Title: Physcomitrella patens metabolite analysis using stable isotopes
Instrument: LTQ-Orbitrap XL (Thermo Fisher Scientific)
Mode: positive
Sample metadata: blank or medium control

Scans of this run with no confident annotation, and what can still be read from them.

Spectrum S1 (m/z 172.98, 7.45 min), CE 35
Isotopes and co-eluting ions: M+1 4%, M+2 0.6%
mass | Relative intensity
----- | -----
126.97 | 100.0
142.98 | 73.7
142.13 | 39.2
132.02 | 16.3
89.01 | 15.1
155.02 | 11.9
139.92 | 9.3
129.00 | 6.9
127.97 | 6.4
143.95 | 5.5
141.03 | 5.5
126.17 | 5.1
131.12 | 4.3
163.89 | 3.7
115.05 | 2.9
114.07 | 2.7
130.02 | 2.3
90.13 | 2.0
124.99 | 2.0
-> Reads as inorganic or metal-containing ion. This scan alone may not settle the call. Confidence 0.78.

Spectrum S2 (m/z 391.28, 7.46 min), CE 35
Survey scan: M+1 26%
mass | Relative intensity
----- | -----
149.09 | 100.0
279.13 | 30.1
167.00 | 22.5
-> Reads as siloxane background ion. This scan alone may not settle the call. Confidence 0.93.

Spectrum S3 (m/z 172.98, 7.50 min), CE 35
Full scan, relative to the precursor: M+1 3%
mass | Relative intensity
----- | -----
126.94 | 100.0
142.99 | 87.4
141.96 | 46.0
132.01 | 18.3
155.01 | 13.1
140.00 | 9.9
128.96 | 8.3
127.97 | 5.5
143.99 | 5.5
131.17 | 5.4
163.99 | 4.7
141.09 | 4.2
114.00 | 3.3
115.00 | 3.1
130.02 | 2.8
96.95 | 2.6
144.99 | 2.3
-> Reads as inorganic or metal-containing ion. This scan alone may not settle the call. Confidence 0.78.

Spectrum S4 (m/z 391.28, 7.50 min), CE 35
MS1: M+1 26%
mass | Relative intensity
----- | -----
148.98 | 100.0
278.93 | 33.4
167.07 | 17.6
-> Reads as siloxane background ion. This scan alone may not settle the call. Confidence 0.93.

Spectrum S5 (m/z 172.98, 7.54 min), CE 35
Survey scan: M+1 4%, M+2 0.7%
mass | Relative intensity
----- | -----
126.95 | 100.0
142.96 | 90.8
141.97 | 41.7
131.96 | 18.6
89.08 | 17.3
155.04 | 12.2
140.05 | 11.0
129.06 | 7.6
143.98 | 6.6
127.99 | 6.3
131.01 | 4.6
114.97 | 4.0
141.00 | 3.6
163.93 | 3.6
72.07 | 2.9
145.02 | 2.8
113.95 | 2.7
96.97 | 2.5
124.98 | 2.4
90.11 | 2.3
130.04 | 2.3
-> Reads as inorganic or metal-containing ion. This scan alone may not settle the call. Confidence 0.78.

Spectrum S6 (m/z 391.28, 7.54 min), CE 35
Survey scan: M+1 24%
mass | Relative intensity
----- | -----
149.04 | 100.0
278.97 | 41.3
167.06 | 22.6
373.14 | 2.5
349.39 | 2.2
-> Reads as siloxane background ion. Confidence 0.95.

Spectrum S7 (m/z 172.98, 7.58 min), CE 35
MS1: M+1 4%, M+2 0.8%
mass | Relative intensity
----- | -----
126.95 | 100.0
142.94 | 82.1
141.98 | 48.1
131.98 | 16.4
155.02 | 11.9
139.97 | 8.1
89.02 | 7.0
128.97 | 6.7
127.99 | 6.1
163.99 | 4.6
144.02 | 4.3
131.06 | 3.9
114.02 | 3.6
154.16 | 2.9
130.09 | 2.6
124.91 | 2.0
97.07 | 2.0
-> Reads as inorganic or metal-containing ion. This scan alone may not settle the call. Confidence 0.78.

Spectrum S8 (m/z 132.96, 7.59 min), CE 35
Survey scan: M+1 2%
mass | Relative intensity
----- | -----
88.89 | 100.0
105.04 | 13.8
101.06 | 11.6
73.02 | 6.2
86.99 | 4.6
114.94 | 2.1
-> Reads as inorganic or metal-containing ion. Confidence 0.65.

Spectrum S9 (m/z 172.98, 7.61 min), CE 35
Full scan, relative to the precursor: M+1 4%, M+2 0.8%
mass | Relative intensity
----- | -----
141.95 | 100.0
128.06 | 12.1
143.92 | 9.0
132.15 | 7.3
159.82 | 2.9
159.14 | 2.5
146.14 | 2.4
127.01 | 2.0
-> Reads as inorganic or metal-containing ion. This scan alone may not settle the call. Confidence 0.78.

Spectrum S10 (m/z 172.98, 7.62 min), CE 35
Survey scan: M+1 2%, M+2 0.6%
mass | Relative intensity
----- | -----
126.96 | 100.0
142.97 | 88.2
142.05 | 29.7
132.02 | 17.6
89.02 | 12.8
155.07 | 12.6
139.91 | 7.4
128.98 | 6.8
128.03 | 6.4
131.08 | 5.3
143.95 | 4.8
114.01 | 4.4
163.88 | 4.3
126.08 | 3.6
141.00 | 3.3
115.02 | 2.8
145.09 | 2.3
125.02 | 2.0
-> Reads as inorganic or metal-containing ion. This scan alone may not settle the call. Confidence 0.78.

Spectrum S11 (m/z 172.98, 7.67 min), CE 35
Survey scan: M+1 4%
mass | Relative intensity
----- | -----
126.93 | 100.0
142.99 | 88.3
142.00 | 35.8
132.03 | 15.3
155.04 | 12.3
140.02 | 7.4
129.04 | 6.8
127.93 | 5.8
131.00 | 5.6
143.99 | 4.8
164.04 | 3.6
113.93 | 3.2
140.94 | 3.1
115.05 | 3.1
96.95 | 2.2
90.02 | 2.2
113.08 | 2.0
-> Reads as inorganic or metal-containing ion. This scan alone may not settle the call. Confidence 0.78.

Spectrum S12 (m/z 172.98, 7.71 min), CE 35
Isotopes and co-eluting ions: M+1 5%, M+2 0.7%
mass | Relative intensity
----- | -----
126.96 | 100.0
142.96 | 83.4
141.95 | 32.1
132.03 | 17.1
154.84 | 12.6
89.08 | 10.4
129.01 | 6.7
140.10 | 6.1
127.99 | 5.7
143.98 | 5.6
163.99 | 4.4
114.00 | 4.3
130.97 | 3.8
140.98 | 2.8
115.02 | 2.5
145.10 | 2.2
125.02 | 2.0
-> Reads as inorganic or metal-containing ion. This scan alone may not settle the call. Confidence 0.78.

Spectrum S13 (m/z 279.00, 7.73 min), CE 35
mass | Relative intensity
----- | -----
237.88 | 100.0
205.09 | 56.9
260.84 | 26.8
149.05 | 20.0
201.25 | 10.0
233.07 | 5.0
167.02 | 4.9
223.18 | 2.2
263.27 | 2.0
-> Reads as inorganic or metal-containing ion. This scan alone may not settle the call. Confidence 0.78. The spectrum may be mixed.

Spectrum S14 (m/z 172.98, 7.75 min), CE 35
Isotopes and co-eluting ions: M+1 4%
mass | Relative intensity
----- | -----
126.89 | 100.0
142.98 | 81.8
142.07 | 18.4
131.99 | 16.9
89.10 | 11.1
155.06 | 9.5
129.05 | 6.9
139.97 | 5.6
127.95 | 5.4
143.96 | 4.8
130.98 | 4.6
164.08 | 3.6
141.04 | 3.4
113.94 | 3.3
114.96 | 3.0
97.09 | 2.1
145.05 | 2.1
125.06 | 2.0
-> Reads as inorganic or metal-containing ion. This scan alone may not settle the call. Confidence 0.78.

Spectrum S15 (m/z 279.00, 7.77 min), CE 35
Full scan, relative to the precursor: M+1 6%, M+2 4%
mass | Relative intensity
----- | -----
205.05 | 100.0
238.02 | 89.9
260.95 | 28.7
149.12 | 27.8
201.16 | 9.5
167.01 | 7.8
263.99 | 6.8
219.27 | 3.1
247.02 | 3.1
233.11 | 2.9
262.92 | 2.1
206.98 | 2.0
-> Reads as inorganic or metal-containing ion. This scan alone may not settle the call. Confidence 0.78.

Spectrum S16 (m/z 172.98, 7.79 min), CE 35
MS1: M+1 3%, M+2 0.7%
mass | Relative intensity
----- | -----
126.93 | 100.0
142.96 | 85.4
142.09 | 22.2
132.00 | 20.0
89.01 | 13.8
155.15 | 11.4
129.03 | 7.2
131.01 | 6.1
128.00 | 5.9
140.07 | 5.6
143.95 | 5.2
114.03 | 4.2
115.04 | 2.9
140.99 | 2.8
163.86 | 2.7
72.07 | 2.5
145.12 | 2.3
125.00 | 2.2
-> Reads as inorganic or metal-containing ion. This scan alone may not settle the call. Confidence 0.78.

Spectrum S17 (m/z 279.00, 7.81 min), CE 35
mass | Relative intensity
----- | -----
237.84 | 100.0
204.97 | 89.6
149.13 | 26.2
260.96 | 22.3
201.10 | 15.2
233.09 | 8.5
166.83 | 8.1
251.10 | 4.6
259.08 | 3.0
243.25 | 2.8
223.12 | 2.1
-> Reads as inorganic or metal-containing ion. This scan alone may not settle the call. Confidence 0.78.

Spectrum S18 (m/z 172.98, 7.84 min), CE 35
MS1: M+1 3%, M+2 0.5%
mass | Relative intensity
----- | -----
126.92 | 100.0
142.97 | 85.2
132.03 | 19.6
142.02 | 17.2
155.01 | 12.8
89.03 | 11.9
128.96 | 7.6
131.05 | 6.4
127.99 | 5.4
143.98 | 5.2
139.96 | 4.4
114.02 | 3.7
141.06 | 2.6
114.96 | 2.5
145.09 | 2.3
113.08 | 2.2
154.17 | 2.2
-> Reads as inorganic or metal-containing ion. This scan alone may not settle the call. Confidence 0.78.

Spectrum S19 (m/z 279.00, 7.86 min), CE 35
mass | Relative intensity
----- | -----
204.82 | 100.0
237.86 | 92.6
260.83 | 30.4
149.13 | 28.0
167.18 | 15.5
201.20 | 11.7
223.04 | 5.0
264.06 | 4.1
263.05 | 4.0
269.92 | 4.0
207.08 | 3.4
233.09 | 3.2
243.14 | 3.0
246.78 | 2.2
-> Reads as inorganic or metal-containing ion. This scan alone may not settle the call. Confidence 0.78.

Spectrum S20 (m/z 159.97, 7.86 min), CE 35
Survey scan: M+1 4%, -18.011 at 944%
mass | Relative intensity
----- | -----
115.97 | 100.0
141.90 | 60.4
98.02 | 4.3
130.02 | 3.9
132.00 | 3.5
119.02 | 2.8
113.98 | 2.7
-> Reads as inorganic or metal-containing ion. Confidence 0.65.

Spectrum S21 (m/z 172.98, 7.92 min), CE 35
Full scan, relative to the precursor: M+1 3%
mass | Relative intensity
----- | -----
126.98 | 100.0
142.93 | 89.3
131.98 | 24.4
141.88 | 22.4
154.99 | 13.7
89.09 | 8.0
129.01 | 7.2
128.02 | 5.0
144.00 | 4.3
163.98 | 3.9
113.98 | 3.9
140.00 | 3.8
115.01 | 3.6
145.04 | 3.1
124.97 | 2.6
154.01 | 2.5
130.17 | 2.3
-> Reads as inorganic or metal-containing ion. Confidence 0.65.

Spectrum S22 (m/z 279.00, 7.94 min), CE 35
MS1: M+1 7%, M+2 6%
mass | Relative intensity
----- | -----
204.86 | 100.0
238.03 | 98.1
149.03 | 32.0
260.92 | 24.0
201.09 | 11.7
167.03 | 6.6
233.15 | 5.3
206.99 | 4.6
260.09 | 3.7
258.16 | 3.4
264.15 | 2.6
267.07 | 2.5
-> Reads as inorganic or metal-containing ion. This scan alone may not settle the call. Confidence 0.78.
